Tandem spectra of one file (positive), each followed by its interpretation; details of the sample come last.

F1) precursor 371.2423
MAJOR, > 10 %: 55.0547 [C4H7+]	57.0703 [C4H9+]	67.0546 [C5H7+]	83.0856 [C6H11+]	85.0285 [C4H5O2+]	97.1012 [C7H13+]	107.0855 [C8H11+]	109.1012 [C8H13+]	125.0960 [C8H13O+]	127.1116 [C8H15O+]	171.1013 [C9H15O3+]	189.1120 [C9H17O4+]	227.1275 [C12H19O4+]	268.2634	371.2415 [C20H35O6+ precursor]
MINOR, ≤ 10 %: 81.0700 [C6H9+]	135.0802 [C9H11O+]	153.0910 [C9H13O2+]
-> Best ion formula, uncertain: C20H35O6+. (p = 0.88). Retention time: 5.0 min.

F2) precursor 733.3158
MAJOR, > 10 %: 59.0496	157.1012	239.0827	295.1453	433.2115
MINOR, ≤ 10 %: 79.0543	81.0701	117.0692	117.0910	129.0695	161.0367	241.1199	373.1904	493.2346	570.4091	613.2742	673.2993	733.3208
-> By mass alone: 157.1012 C12H13+, 129.0695 C10H9+, 117.0910 C6H13O2+, 79.0543 C6H7+, 59.0496 C3H7O+. Retention time: 5.0 min.

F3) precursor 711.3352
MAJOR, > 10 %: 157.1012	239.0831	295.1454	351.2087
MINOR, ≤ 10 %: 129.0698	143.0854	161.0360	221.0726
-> By mass alone: 157.1012 C12H13+, 129.0698 C10H9+. Retention time: 5.0 min.

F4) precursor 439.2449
MAJOR, > 10 %: 152.9947 [C3H6O5P+]	162.9790 [C4H4O5P+]	180.9895 [C4H6O6P+]	235.0366 [C8H12O6P+]
MINOR, ≤ 10 %: 55.0548 [C4H7+]	95.0854 [C7H11+]	107.0853 [C8H11+]	198.9995 [C4H8O7P+]	237.0518 [C8H14O6P+]	255.0634 [C8H16O7P+]	291.0998	311.1252 [C12H24O7P+]
-> Ion C20H40O8P+, likely [M+H]+ of C20H39O8P; structure open. (p = 0.79). Retention time: 5.1 min.
Candidates for C20H39O8P [M+H]+, with the chance of each: 0.12 CCCCOC(=O)C(CC(=O)OCCCCO)P(=O)(OCCCC)OCCCC (in silico); 0.03 CCCCOC(=O)C(CC(=O)OCC(O)CC)P(=O)(OCCCC)OCCCC (in silico); 0.85 other

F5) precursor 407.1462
MAJOR, > 10 %: 187.0370 [C9H8NaO3+]	407.1465 [C22H24NaO6+ precursor]
MINOR, ≤ 10 %: 69.0702 [C5H9+]	74.9768	81.0699 [C6H9+]	83.0329	93.0699 [C7H9+]	95.0854 [C7H11+]	119.0856 [C9H11+]	121.1012 [C9H13+]	145.1011 [C11H13+]	154.9982	163.0753 [C10H11O2+]	181.2108	243.0987 [C13H16NaO3+]	285.1102 [C15H18NaO4+]	395.7409
-> Best ion formula, uncertain: C22H24NaO6+. (p = 0.74). Retention time: 5.1 min.

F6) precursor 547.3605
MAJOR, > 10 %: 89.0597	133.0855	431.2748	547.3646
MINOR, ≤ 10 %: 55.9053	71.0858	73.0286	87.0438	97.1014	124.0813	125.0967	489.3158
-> By mass alone: 133.0855 C6H13O3+, 97.1014 C7H13+, 89.0597 C4H9O2+, 87.0438 C4H7O2+, 73.0286 C3H5O2+, 71.0858 C5H11+. Possible markers: 133.0855 (polyethylene glycol unit), 89.0597 (polyethylene glycol unit). Formula candidates: C30H52NaO7+ 0.42. Retention time: 5.1 min.

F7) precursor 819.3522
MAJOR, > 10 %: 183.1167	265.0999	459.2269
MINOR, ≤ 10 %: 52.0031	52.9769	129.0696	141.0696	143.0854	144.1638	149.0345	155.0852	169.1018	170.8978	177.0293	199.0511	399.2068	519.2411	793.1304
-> By mass alone: 155.0852 C12H11+, 143.0854 C11H11+, 141.0696 C11H9+, 129.0696 C10H9+. Retention time: 5.1 min.

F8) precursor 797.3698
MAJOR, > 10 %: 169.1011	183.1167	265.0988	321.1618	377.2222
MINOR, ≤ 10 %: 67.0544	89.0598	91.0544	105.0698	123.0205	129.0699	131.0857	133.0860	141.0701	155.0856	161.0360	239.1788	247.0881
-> By mass alone: 169.1011 C13H13+, 155.0856 C12H11+, 141.0701 C11H9+, 89.0598 C4H9O2+. Retention time: 5.1 min.

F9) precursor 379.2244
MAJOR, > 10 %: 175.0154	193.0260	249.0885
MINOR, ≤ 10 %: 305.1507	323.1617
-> Formula candidates: C18H36O6P+ 0.53. If right, neutral C18H35O6P, [M+H]+. If C18H36O6P+: fragment formulas: 323.1617 C14H28O6P+, 305.1507 C14H26O5P+, 249.0885 C10H18O5P+, 193.0260 C6H10O5P+, 175.0154 C6H8O4P+. Retention time: 5.1 min.

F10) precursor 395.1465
MAJOR, > 10 %: 81.0700 [C6H9+]	395.1463 [C21H24NaO6+ precursor]
MINOR, ≤ 10 %: 57.0703 [C4H9+]	69.0702 [C5H9+]	89.0598	95.0856 [C7H11+]	97.0650 [C6H9O+]	107.0856 [C8H11+]	109.1012 [C8H13+]	110.0711	121.1013 [C9H13+]	156.0766	179.9812	213.1122 [C11H17O4+]	313.2547	372.9143	375.4113	377.2725
-> Best ion formula, uncertain: C21H24NaO6+. (p = 0.65). Retention time: 5.1 min.

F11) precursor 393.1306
MAJOR, > 10 %: 393.1308 [C21H22NaO6+ precursor]
MINOR, ≤ 10 %: 55.0548 [C4H7+]	57.0703 [C4H9+]	67.0545 [C5H7+]	71.0859 [C5H11+]	81.0699 [C6H9+]	83.0857 [C6H11+]	95.0856 [C7H11+]	99.0806 [C6H11O+]	107.0856 [C8H11+]	119.0854 [C9H11+]	125.0958 [C8H13O+]	157.1013 [C12H13+]	159.1175 [C12H15+]	211.1482 [C16H19+]	271.0929	311.1891	329.1995
-> Best ion formula, uncertain: C21H22NaO6+. A better scan would help confirm this. (p = 0.76). Retention time: 5.2 min.
Candidates for C21H22O6 [M+Na]+, with the chance of each: 0.25 Sterenin G, CC(C)=CCc1c(OC(=O)c2c(C)cc(O)cc2O)cc(C)c(C=O)c1O; 0.75 other

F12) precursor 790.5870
MAJOR, > 10 %: 59.0496 [C3H7O+]	117.0910 [C6H13O2+]	175.1333 [C9H19O3+]
MINOR, ≤ 10 %: 57.0339 [C3H5O+]	115.0753 [C6H11O2+]	233.1754
-> Likely CC(O)COC(C)COC(C)COC(C)COC(C)COC(C)COC(C)COC(C)COC(C)COC(C)COC(C)COC(C)COC(C)CO (C39H80O14, [M+NH4]+). Likely class: Organooxygen compounds. (p = 0.77). Retention time: 5.2 min.
Candidates for C39H80O14 [M+NH4]+, with the chance of each: 0.77 CC(O)COC(C)COC(C)COC(C)COC(C)COC(C)COC(C)COC(C)COC(C)COC(C)COC(C)COC(C)COC(C)CO; 0.23 other

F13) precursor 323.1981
MAJOR, > 10 %: 136.9997 [C3H6O4P+]	155.0103 [C3H8O5P+]	211.0728 [C7H16O5P+]
MINOR, ≤ 10 %: 109.0048	193.0624 [C7H14O4P+]	267.1354 [C11H24O5P+ loss of C4H8]
-> Likely butyl 3-dibutoxyphosphorylpropanoate, CCCCOC(=O)CCP(=O)(OCCCC)OCCCC (C15H31O5P, [M+H]+). Likely class: Organic phosphonic acids and derivatives. (p = 0.73). Retention time: 5.2 min.
Candidates for C15H31O5P [M+H]+, with the chance of each: 0.73 butyl 3-dibutoxyphosphorylpropanoate, CCCCOC(=O)CCP(=O)(OCCCC)OCCCC; 0.27 other

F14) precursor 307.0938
MAJOR, > 10 %: 81.0700 [C6H9+]	105.0334 [C7H5O+]	163.0753 [C10H11O2+]	307.0938 [C17H16NaO4+ precursor]
MINOR, ≤ 10 %: 67.0545 [C5H7+]	71.0859 [C5H11+]	93.0698	95.0854 [C7H11+]	107.0852	109.1009	121.1010 [C9H13+]	123.0801 [C8H11O+]	123.1168	149.0596 [C9H9O2+]	151.1117	191.1067	219.1379	289.1779
-> Ion C17H16NaO4+, likely [M+Na]+ of C17H16O4; structure open. (p = 0.90). Retention time: 5.2 min.
Candidates for C17H16O4 [M+Na]+, with the chance of each: 0.47 CC(COC(=O)c1ccccc1)OC(=O)c1ccccc1; 0.14 3-benzoyloxypropyl benzoate, O=C(OCCCOC(=O)c1ccccc1)c1ccccc1; 0.39 other

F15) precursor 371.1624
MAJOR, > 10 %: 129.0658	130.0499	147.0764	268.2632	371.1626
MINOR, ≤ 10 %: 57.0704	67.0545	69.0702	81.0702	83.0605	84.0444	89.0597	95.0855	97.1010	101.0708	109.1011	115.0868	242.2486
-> By mass alone: 147.0764 C5H11N2O3+, 130.0499 C5H8NO3+, 129.0658 C5H9N2O2+, 115.0868 C5H11N2O+, 109.1011 C8H13+, 101.0708 C4H9N2O+, 97.1010 C7H13+, 95.0855 C7H11+, 89.0597 C4H9O2+, 84.0444 C4H6NO+, 83.0605 C4H7N2+, 81.0702 C6H9+, 69.0702 C5H9+, 67.0545 C5H7+. Possible markers: 84.0444 (glutamate or glutamine fragment). Retention time: 5.2 min.

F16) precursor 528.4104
MAJOR, > 10 %: 57.0704 [C4H9+]	71.0858 [C5H11+]	85.1012 [C6H13+]	89.0598 [C4H9O2+]	133.0858 [C6H13O3+]	177.1124 [C8H17O4+]
MINOR, ≤ 10 %: 73.0653 [C4H9O+]	87.0441 [C4H7O2+]	221.1395	229.2170	276.2453	371.2277 [C16H35O9+]	511.3890
-> [M+NH4]+ of C26H54O9; probably CCCCCCCCCCOCCOCCOCCOCCOCCOCCOCCOCCO or a near isomer. (p = 0.71). Retention time: 5.3 min.
Candidates for C26H54O9 [M+NH4]+, with the chance of each: 0.71 CCCCCCCCCCOCCOCCOCCOCCOCCOCCOCCOCCO; 0.29 other

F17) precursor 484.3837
MAJOR, > 10 %: 57.0704 [C4H9+]	71.0859 [C5H11+]	85.1013 [C6H13+]	89.0597 [C4H9O2+]	105.0335 [C7H5O+]	133.0860 [C6H13O3+]	163.0755 [C10H11O2+]	177.1120 [C8H17O4+]	327.2000
MINOR, ≤ 10 %: 83.0857 [C6H11+]	97.0766	107.0710 [C4H11O3+]	109.1013 [C8H13+]	125.0971 [C8H13O+]	137.0972	249.9910	294.0177	464.4617
-> [M+NH4]+ of C24H50O8; a weak lead is CCCCCCCCCCOCCOCCOCCOCCOCCOCCOCCO or something close to it. Likely class: Organooxygen compounds. (p = 0.63). Retention time: 5.3 min.
Candidates for C24H50O8 [M+NH4]+, with the chance of each: 0.63 CCCCCCCCCCOCCOCCOCCOCCOCCOCCOCCO; 0.03 CC(C)CCCCCCCOCCOCCOCCOCCOCCOCCOCCO; 0.34 other

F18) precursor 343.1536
MAJOR, > 10 %: 57.0704 [C4H9+]	79.0544 [C6H7+]	81.0701 [C6H9+]	105.0335 [C7H5O+]	107.0491 [C7H7O+]	125.0594 [C7H9O2+]	153.0549 [C8H9O3+]	163.0754 [C10H11O2+]	213.0767 [C10H13O5+]	240.2320
MINOR, ≤ 10 %: 95.0486 [C6H7O+]	95.0854 [C7H11+]	97.1009 [C7H13+]	135.0445 [C8H7O2+]	143.0705 [C7H11O3+]	171.0290 [C7H7O5+]	171.0652 [C8H11O4+]	282.2798
-> Best ion formula, uncertain: C20H23O5+. (p = 0.57). Retention time: 5.3 min.

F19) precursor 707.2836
MAJOR, > 10 %: 71.0859 [C5H11+]	89.0597	105.0335 [C7H5O+]	163.0752 [C10H11O2+]	197.0122	365.1349 [C20H22NaO5+]	401.1676
MINOR, ≤ 10 %: 59.0496 [C3H7O+]	87.0440 [C4H7O2+]	91.0542 [C7H7+]	95.0490 [C6H7O+]	133.0851	149.0966 [C10H13O+]	224.8885	272.8898	275.1996 [C18H27O2+]	394.7118	419.1761
-> Best ion formula, uncertain: C40H44NaO10+. Another ion of the same compound would help confirm this. (p = 0.59). Retention time: 5.3 min.

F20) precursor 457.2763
MAJOR, > 10 %: 105.0335 [C7H5O+]	149.0597 [C9H9O2+]	291.1588	457.2767 [C22H42NaO8+ precursor]
MINOR, ≤ 10 %: 69.0701 [C5H9+]	89.0598 [C4H9O2+]	91.0542 [C7H7+]	93.0696 [C7H9+]	95.0856 [C7H11+]	99.0802 [C6H11O+]	109.1014 [C8H13+]	129.0698 [C10H9+]	135.0438 [C8H7O2+]	145.0640 [C10H9O+]	183.1169 [C14H15+]	247.1325 [C15H19O3+]	265.1427	397.2942
-> [M+Na]+ of C22H42O8; best candidate, uncertain: Bis[2-(2-butoxyethoxy)ethyl] hexandioate, CCCCOCCOCCOC(=O)CCCCC(=O)OCCOCCOCCCC. Another ion of the same compound would help confirm this. (p = 0.66). Retention time: 5.3 min.

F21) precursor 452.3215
MAJOR, > 10 %: 57.0704 [C4H9+ from *CCCC]	89.0598 [C4H9O2+]	101.0958 [C6H13O+ from *CCOCCCC]	107.0703 [C4H11O3+]	111.0440 [C6H7O2+]	145.1223 [C8H17O2+ from *CCOCCOCCCC]	155.0703 [C8H11O3+]	157.0857 [C8H13O3+]	163.1329 [C8H19O3+ from *OCCOCCOCCCC]	173.0811 [C8H13O4+]	217.1067 [C10H17O5+]	255.1589	261.1328	317.1954
MINOR, ≤ 10 %: 259.0227	273.1701	302.8937	369.4549
-> Likely Bis[2-(2-butoxyethoxy)ethyl] hexandioate, CCCCOCCOCCOC(=O)CCCCC(=O)OCCOCCOCCCC (C22H42O8, [M+NH4]+). (p = 0.70). Retention time: 5.3 min.
Candidates for C22H42O8 [M+NH4]+, with the chance of each: 0.70 Bis[2-(2-butoxyethoxy)ethyl] hexandioate, CCCCOCCOCCOC(=O)CCCCC(=O)OCCOCCOCCCC; 0.03 bis[2-(2-butoxyethoxy)ethyl] 2-propylpropanedioate, CCCCOCCOCCOC(=O)C(CCC)C(=O)OCCOCCOCCCC; 0.27 other

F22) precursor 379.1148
MAJOR, > 10 %: 105.0335 [C7H5O+]	163.0753 [C10H11O2+]	379.1147 [C20H20NaO6+ precursor]
-> Best ion formula, uncertain: C20H20NaO6+. Likely class: Benzene and substituted derivatives. (p = 0.68). Retention time: 5.3 min.

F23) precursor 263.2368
MAJOR, > 10 %: 57.0704 [C4H9+]	67.0546 [C5H7+]	81.0700 [C6H9+]	93.0699 [C7H9+]	95.0855 [C7H11+]	107.0856 [C8H11+]	109.1012 [C8H13+]	119.0854 [C9H11+]	121.1011 [C9H13+]	123.1167 [C9H15+]	133.1011 [C10H13+]	135.1167 [C10H15+]	147.1167 [C11H15+]	149.1326 [C11H17+]	161.1325 [C12H17+]	163.1482 [C12H19+]	245.2264 [C18H29+ loss of H2O]	263.2370 [C18H31O+ precursor]
-> Composition C18H31O+; not identified further. Likely class: Fatty Acyls. (p = 1.00). Retention time: 5.3 min.

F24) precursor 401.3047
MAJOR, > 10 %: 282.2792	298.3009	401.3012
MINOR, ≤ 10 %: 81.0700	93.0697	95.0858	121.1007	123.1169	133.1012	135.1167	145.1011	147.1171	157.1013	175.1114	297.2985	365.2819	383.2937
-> Composition C26H41O3+; not identified further. Much of the strong signal is not assigned to this ion. Retention time: 5.4 min.

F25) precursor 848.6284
MAJOR, > 10 %: 59.0496 [C3H7O+]	117.0911 [C6H13O2+]	175.1331 [C9H19O3+]
MINOR, ≤ 10 %: 57.0340 [C3H5O+]	99.0803 [C6H11O+]	115.0752 [C6H11O2+]	233.1736
-> Likely CC(O)COC(C)COC(C)COC(C)COC(C)COC(C)COC(C)COC(C)COC(C)COC(C)COC(C)COC(C)COC(C)COC(C)CO (C42H86O15, [M+NH4]+). Likely class: Organooxygen compounds. (p = 0.77). Retention time: 5.4 min.
Candidates for C42H86O15 [M+NH4]+, with the chance of each: 0.77 CC(O)COC(C)COC(C)COC(C)COC(C)COC(C)COC(C)COC(C)COC(C)COC(C)COC(C)COC(C)COC(C)COC(C)CO; 0.23 other

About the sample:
Organism: Homo sapiens
Acquired on: Q Exactive
Extract: ethanol-water (1:1)
Material: skin swab
Clinical group: Staphylococcus aureus device infection
Time: day 35
Method: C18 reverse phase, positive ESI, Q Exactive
Treatment: bacteriophage therapy with antibiotics
Dataset: Bacteriophage
